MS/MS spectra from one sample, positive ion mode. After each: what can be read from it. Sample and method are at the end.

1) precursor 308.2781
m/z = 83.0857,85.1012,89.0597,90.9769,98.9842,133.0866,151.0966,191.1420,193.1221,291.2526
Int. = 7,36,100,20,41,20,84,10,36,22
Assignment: Tentatively 2-[2-(2-decoxyethoxy)ethoxy]ethanol, CCCCCCCCCCOCCOCCOCCO or a related isomer (C16H34O4, [M+NH4]+). Class: Organooxygen compounds. Confidence 0.53. Retention 10.2 min.
Candidates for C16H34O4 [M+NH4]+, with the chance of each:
- 2-[2-(2-decoxyethoxy)ethoxy]ethanol, CCCCCCCCCCOCCOCCOCCO 53%
- 2-[2-[2-(8-methylnonoxy)ethoxy]ethoxy]ethanol, CC(C)CCCCCCCOCCOCCOCCO 11%
- not listed 36%
Fragment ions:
- 83.0857 C6H11+
- 85.1012 C6H13+
- 151.0966 C6H15O4+
- 291.2526 C16H35O4+

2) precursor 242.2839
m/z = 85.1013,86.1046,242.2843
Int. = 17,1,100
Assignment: Composition C16H36N+; not identified further. Class: Organonitrogen compounds. Confidence 1.00. Retention 10.2 min.
Fragment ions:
- 85.1013 C6H13+
- 242.2843 precursor

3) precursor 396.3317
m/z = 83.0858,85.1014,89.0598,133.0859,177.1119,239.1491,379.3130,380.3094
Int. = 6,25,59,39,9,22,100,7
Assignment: C20H46NO6+; most likely C20H42O6 as [M+NH4]+. No structure assigned. Class: Organooxygen compounds. Confidence 0.98. Retention 10.1 min.
Candidates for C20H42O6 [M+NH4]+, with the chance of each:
- 2-[2-[2-[2-(2-decoxyethoxy)ethoxy]ethoxy]ethoxy]ethanol, CCCCCCCCCCOCCOCCOCCOCCOCCO 45%
- CCCCCCC(C)CCOCCOCCOCCOCCOCCO 7%
- CCC(C)CCCCCCOCCOCCOCCOCCOCCO 6%
- CC(C)CCCC(C)CCOCCOCCOCCOCCOCCO 5%
- CC(C)CCCCCCCOCCOCCOCCOCCOCCO 3%
- not listed 34%
Fragment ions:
- 83.0858 C6H11+
- 85.1014 C6H13+
- 89.0598 C4H9O2+
- 133.0859 C6H13O3+
- 177.1119 C8H17O4+
- 239.1491 C10H23O6+

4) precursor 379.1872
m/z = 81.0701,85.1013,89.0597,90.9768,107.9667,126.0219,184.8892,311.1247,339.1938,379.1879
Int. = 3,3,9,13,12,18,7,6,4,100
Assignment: Mass differences fit C5H8 to 311.1247. Small ions: 89.0597 C4H9O2+, 85.1013 C6H13+, 81.0701 C6H9+. Often a marker: 89.0597 (polyethylene glycol unit); isomers are possible. Retention 10.2 min.

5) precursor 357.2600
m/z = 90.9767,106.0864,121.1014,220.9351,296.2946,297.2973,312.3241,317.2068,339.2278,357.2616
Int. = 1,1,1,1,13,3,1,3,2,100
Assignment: Composition C18H38NaO5+; not identified further. Another ion of the same compound would help confirm this. Retention 10.1 min.

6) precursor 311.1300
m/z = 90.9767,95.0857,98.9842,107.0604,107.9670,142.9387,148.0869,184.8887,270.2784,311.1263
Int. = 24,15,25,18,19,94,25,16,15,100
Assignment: Small ions: 107.0604 C6H7N2+, 95.0857 C7H11+. Retention 10.1 min.

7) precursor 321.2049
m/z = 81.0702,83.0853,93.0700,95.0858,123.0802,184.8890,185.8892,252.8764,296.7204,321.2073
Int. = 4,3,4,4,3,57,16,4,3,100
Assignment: Best ion formula, uncertain: C19H29O4+. This scan alone may not settle the call. Retention 10.2 min.

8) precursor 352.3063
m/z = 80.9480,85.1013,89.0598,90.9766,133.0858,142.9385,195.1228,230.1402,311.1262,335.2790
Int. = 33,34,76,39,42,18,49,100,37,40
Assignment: C18H42NO5+; most likely C18H38O5 as [M+NH4]+. No structure assigned. Class: Organooxygen compounds. Confidence 0.72. Retention 10.2 min.
Candidates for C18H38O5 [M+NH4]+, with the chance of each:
- 2-[2-[2-(2-decoxyethoxy)ethoxy]ethoxy]ethanol, CCCCCCCCCCOCCOCCOCCOCCO 12%
- 2-[2-[2-[2-(8-methylnonoxy)ethoxy]ethoxy]ethoxy]ethanol, CC(C)CCCCCCCOCCOCCOCCOCCO 8%
- 2-[2-[2-[2-(5-methylnonoxy)ethoxy]ethoxy]ethoxy]ethanol, CCCCC(C)CCCCOCCOCCOCCOCCO 6%
- not listed 74%
Fragment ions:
- 85.1013 C6H13+
- 195.1228 C8H19O5+
- 335.2790 C18H39O5+

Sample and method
Source given for the study: environmental samples
Mass spectrometer: Q Exactive
Preparation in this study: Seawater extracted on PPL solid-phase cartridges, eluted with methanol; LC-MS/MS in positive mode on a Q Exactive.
Method: positive mode
Extract: PPL solid-phase extraction
Material: seawater dissolved organic matter
Data set: Marine DOM Hawaii K-Bay Survey
